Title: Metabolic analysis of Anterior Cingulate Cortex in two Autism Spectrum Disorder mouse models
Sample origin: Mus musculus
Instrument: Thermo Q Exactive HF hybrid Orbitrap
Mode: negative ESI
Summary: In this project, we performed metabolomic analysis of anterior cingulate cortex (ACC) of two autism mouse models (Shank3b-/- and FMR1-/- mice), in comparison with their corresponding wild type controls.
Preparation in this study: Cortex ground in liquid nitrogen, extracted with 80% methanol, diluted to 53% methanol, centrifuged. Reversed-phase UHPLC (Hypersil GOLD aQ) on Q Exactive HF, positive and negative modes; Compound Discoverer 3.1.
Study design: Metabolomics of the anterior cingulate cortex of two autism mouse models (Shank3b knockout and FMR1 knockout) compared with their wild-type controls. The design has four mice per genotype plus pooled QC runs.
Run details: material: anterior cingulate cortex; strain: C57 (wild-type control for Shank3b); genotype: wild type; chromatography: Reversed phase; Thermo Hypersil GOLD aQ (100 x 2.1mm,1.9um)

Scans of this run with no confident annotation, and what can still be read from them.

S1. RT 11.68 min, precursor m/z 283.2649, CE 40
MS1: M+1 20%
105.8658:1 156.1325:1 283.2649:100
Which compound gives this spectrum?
Ion formula probably C18H35O2-. A better scan would help confirm this.

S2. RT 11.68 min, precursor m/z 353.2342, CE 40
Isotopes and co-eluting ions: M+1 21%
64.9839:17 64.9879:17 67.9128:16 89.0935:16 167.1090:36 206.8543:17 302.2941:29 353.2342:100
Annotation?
Ion formula probably C20H33O5-.

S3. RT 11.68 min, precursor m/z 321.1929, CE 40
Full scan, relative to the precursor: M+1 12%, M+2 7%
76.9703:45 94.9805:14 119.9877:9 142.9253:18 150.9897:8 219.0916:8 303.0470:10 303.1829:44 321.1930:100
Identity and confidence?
Ion formula probably C15H29O7-. Another ion of the same compound would help confirm this.
